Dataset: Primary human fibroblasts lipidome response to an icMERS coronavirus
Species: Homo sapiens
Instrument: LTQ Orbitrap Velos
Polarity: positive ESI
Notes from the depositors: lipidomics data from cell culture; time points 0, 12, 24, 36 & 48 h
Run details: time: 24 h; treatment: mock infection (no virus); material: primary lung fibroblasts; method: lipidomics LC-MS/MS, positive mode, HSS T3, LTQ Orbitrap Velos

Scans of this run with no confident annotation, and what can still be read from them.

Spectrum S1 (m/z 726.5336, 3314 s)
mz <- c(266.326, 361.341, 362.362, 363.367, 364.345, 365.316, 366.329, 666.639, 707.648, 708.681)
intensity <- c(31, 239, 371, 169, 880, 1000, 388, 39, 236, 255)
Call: Tentative composition C41H75NO7P+. What was isolated is the M+2 isotope of that ion.

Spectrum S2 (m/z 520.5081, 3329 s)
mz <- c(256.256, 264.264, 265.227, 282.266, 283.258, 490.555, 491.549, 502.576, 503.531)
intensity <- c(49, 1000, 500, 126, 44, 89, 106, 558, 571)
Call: Tentative composition C34H66NO2+. Much of the strong signal is not assigned to this ion.

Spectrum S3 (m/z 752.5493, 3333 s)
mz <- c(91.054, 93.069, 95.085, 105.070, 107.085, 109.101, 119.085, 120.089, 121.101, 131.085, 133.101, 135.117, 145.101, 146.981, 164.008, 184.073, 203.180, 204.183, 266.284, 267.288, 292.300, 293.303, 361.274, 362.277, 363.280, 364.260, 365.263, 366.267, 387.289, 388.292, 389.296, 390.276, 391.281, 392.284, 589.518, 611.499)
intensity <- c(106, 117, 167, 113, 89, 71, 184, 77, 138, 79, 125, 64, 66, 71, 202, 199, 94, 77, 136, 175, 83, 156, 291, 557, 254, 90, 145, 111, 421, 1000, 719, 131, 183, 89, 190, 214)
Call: Tentative composition C43H77NO7P+. What was isolated is the M+2 isotope of that ion. (p = 0.58)

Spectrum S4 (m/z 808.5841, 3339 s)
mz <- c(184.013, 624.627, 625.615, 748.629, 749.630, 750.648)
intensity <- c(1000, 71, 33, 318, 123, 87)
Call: Tentative composition C46H83NO8P+. (p = 0.54)

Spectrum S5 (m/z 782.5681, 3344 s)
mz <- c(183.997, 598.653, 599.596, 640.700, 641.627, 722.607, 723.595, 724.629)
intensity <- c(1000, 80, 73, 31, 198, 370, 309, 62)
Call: The ion is C44H81NO8P+. A better scan would help confirm this. Much of the strong signal is not assigned to this ion.

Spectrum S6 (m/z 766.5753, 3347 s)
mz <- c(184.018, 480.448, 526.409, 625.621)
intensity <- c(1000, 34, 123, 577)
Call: Tentative composition C44H81NO7P+. A better scan would help confirm this. Much of the strong signal is not assigned to this ion.

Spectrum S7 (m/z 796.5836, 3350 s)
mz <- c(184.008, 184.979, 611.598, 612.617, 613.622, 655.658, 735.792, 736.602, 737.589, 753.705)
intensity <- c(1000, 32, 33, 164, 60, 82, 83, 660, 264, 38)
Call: Tentative composition C45H83NO8P+. A better scan would help confirm this.

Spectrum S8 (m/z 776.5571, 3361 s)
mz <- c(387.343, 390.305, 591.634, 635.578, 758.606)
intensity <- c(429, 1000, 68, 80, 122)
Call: The ion is C45H79NO7P+. Likely class: Glycerophospholipids. A better scan would help confirm this. (p = 0.98).
Fragment ions: 635.578: C44H75O2+

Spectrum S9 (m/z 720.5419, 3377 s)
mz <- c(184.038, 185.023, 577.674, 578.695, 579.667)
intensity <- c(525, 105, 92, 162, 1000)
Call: Tentative composition C39H77NO8P+. What was isolated is the M+2 isotope of that ion.

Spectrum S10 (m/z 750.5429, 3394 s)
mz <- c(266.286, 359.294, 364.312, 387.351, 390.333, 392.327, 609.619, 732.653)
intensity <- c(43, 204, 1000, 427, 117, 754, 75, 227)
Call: The ion is C43H77NO7P+. Likely class: Glycerophospholipids. A better scan would help confirm this. (p = 0.96).
Fragment ions: 359.294: C24H39O2+; 387.351: C26H45NO+•; 392.327: C25H44O3+•

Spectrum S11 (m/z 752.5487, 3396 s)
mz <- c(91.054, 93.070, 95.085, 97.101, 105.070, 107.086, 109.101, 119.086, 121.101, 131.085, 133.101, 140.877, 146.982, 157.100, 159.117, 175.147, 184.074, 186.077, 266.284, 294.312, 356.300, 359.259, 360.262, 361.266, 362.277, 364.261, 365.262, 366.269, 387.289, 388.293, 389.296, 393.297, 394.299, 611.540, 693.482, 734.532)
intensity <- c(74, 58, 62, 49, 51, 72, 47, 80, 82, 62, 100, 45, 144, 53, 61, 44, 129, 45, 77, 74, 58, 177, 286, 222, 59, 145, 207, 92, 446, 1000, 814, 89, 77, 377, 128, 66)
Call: Low-mass fragments fit 159.117 C12H15+, 133.101 C10H13+, 121.101 C9H13+, 119.086 C9H11+, 107.086 C8H11+, 105.070 C8H9+, 95.085 C7H11+, 93.070 C7H9+, 91.054 C7H7+. Formula: undetermined. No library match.

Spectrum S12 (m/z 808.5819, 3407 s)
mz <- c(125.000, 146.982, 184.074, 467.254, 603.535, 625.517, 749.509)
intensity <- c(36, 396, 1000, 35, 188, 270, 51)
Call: Tentatively the lipid PC 38:5 (C46H82NO8P, [M+H]+). A better scan would help confirm this. (p = 0.59).
Fragment ions: 184.074: C5H15NO4P+; 603.535: C39H71O4+; 749.509: C43H74O8P+ (C3H9N lost)

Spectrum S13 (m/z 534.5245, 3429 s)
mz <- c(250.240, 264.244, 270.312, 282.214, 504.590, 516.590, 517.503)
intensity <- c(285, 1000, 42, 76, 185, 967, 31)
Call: The ion is C35H68NO2+. A better scan would help confirm this. Much of the strong signal is not assigned to this ion.

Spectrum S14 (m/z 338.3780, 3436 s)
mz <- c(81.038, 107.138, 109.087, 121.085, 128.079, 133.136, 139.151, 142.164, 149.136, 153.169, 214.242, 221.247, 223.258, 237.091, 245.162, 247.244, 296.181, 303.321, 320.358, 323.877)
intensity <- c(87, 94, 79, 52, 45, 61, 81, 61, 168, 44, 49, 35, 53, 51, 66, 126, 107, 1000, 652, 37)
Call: Tentative composition C23H48N+. A better scan would help confirm this. Much of the strong signal is not assigned to this ion.

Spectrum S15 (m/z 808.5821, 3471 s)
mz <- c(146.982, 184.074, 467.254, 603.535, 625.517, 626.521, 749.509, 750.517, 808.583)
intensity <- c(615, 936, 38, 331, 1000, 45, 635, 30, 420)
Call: Tentative composition C44H84NNaO8P+. Likely class: Glycerophospholipids. A better scan would help confirm this. (p = 0.75).
Fragment ions: 146.982: C2H5NaO4P+; 603.535: C39H71O4+; 749.509: C41H75NaO8P+ (C3H9N lost); 808.583: precursor

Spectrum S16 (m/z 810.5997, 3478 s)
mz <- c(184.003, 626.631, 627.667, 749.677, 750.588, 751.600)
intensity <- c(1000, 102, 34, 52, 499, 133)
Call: Probably PC 38:4, C46H84NO8P, as [M+H]+. (p = 0.85).
Fragment ions: 751.600: C45H84O6P+ (CHNO2 lost)
